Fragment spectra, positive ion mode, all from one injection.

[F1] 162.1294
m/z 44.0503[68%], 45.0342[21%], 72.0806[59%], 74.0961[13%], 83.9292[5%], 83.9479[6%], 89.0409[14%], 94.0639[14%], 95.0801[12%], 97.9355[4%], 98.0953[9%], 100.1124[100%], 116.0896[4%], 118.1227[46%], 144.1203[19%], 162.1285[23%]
Fragments with one fitting formula: 74.0961 C4H12N+, 72.0806 C4H10N+, 44.0503 C2H6N+. No formula scored well. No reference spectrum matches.

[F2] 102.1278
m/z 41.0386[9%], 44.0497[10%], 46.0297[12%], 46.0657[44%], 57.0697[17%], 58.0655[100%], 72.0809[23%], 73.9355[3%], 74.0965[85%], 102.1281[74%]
[M+H]+ of C6H15N, probably Triethylamine, CCN(CC)CC. Class: Organonitrogen compounds.
Peak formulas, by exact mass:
  41.0386 = C3H5+ (loss of C3H11N)
  44.0497 = C2H6N+ (loss of C4H10)
  46.0657 = C2H8N+ (loss of C4H8)
  57.0697 = C4H9+ (loss of C2H7N)
  58.0655 = C3H8N+ (loss of C3H8)
  72.0809 = C4H10N+ (loss of C2H6)
  74.0965 = C4H12N+ (loss of C2H4)
  102.1281 = precursor
Ranked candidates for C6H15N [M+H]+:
  Triethylamine, CCN(CC)CC, p=80%
  none of these, p=20%

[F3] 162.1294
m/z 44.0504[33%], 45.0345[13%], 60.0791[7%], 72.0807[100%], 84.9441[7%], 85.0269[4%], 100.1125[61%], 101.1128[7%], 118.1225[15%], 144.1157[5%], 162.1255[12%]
Fragments with one fitting formula: 72.0807 C4H10N+, 44.0504 C2H6N+. No formula scored well. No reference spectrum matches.

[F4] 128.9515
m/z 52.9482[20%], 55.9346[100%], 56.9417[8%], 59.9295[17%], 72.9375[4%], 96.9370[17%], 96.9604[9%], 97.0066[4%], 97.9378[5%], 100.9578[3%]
Likely inorganic or metal-containing ion.

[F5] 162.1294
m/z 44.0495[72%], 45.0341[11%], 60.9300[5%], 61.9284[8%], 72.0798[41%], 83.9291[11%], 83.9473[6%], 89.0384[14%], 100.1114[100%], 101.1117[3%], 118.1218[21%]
Fragments with one fitting formula: 100.1114 C6H14N+, 89.0384 C7H5+, 72.0798 C4H10N+, 44.0495 C2H6N+. No formula scored well. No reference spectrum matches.

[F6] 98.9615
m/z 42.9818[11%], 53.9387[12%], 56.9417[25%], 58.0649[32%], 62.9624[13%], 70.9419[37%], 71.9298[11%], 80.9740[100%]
Likely inorganic or metal-containing ion.

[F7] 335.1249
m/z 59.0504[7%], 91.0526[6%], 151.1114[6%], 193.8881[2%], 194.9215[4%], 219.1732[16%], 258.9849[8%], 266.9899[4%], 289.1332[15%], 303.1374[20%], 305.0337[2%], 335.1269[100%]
Tentative composition C19H20NaO4+.

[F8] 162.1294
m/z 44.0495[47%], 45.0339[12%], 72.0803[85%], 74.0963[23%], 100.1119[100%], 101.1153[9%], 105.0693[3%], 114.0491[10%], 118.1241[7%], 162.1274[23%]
Fragments with one fitting formula: 100.1119 C6H14N+, 74.0963 C4H12N+, 72.0803 C4H10N+, 44.0495 C2H6N+. No formula scored well. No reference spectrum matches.

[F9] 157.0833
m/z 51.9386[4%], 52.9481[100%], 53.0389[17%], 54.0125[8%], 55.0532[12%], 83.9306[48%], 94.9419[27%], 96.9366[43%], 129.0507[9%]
Likely inorganic or metal-containing ion.

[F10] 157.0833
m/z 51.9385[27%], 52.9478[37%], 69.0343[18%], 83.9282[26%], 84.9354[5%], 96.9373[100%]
Likely inorganic or metal-containing ion.

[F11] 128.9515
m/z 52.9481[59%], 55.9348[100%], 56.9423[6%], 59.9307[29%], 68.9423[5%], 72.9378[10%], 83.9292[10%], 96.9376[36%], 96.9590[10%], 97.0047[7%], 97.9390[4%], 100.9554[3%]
Likely inorganic or metal-containing ion.

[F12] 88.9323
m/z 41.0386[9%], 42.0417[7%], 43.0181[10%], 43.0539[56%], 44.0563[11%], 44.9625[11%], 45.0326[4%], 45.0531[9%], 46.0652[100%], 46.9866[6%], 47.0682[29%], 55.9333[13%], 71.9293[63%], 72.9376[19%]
Likely iron adduct ion: FeHO2+.

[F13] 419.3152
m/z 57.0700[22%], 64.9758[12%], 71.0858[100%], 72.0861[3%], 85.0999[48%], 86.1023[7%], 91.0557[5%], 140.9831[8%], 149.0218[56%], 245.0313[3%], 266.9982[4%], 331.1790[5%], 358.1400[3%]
Tentative composition C26H43O4+. This spectrum alone may not be enough to confirm it.
Peak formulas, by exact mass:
  57.0700 = C4H9+
  71.0858 = C5H11+

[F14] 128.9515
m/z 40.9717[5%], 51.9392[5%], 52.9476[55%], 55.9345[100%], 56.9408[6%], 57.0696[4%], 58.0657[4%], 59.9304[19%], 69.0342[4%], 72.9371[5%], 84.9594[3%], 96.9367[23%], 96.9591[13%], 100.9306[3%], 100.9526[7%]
Likely inorganic or metal-containing ion.

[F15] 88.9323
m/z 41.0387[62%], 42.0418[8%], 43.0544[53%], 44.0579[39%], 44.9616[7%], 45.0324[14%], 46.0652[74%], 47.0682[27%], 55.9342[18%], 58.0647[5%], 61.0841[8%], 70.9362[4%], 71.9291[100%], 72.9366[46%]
Likely iron adduct ion: FeHO2+.

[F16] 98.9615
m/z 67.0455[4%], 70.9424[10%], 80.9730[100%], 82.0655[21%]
Likely inorganic or metal-containing ion.

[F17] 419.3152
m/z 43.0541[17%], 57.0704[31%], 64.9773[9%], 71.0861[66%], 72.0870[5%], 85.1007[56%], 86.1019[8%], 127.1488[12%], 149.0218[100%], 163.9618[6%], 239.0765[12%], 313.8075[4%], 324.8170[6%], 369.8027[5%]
Tentative composition C26H43O4+. This spectrum alone may not be enough to confirm it.
Peak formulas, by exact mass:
  43.0541 = C3H7+
  57.0704 = C4H9+
  71.0861 = C5H11+
  85.1007 = C6H13+
  127.1488 = C9H19+

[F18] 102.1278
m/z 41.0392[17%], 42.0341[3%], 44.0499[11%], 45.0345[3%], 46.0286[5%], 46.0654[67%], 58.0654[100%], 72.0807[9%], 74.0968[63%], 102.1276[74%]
[M+H]+ of C6H15N, probably Triethylamine, CCN(CC)CC. Class: Organonitrogen compounds.
Peak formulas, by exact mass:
  41.0392 = C3H5+ (loss of C3H11N)
  44.0499 = C2H6N+ (loss of C4H10)
  46.0654 = C2H8N+ (loss of C4H8)
  58.0654 = C3H8N+ (loss of C3H8)
  72.0807 = C4H10N+ (loss of C2H6)
  74.0968 = C4H12N+ (loss of C2H4)
  102.1276 = precursor
Ranked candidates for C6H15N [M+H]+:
  Triethylamine, CCN(CC)CC, p=80%
  none of these, p=20%

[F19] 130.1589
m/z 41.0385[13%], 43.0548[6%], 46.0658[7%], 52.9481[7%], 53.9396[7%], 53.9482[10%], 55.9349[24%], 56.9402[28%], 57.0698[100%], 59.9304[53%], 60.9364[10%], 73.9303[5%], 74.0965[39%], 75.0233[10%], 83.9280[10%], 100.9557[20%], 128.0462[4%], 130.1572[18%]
The ion is C8H20N+.

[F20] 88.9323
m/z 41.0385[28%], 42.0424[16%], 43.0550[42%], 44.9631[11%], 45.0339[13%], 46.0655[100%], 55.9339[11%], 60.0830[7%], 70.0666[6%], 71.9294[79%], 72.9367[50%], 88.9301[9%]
Likely iron adduct ion: FeHO2+.

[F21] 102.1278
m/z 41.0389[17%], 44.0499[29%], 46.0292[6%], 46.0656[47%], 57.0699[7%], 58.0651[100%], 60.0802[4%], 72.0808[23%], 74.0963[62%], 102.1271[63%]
[M+H]+ of C6H15N, probably Triethylamine, CCN(CC)CC. Class: Organonitrogen compounds.
Peak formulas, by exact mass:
  41.0389 = C3H5+ (loss of C3H11N)
  44.0499 = C2H6N+ (loss of C4H10)
  46.0656 = C2H8N+ (loss of C4H8)
  57.0699 = C4H9+ (loss of C2H7N)
  58.0651 = C3H8N+ (loss of C3H8)
  72.0808 = C4H10N+ (loss of C2H6)
  74.0963 = C4H12N+ (loss of C2H4)
  102.1271 = precursor
Ranked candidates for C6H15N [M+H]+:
  Triethylamine, CCN(CC)CC, p=80%
  none of these, p=20%

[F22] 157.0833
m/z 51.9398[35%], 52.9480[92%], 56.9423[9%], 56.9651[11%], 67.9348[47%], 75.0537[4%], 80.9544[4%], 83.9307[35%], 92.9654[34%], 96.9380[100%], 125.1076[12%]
Likely inorganic or metal-containing ion.

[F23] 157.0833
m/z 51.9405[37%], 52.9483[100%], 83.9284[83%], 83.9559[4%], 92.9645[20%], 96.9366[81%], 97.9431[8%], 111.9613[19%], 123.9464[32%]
Likely inorganic or metal-containing ion.

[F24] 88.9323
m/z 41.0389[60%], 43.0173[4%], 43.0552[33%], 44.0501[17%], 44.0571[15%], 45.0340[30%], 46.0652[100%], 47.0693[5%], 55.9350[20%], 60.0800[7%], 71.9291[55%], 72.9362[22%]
Likely iron adduct ion: FeHO2+.

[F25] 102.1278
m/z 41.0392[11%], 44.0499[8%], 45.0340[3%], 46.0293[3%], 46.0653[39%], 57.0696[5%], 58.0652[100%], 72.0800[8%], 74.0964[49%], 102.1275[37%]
[M+H]+ of C6H15N, probably Triethylamine, CCN(CC)CC. Class: Organonitrogen compounds.
Peak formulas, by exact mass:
  41.0392 = C3H5+ (loss of C3H11N)
  44.0499 = C2H6N+ (loss of C4H10)
  46.0653 = C2H8N+ (loss of C4H8)
  57.0696 = C4H9+ (loss of C2H7N)
  58.0652 = C3H8N+ (loss of C3H8)
  72.0800 = C4H10N+ (loss of C2H6)
  74.0964 = C4H12N+ (loss of C2H4)
  102.1275 = precursor
Ranked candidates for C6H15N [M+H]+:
  Triethylamine, CCN(CC)CC, p=80%
  none of these, p=20%

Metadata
Source: Homo sapiens
MS platform: 6545 Q-TOF LC/MS
Study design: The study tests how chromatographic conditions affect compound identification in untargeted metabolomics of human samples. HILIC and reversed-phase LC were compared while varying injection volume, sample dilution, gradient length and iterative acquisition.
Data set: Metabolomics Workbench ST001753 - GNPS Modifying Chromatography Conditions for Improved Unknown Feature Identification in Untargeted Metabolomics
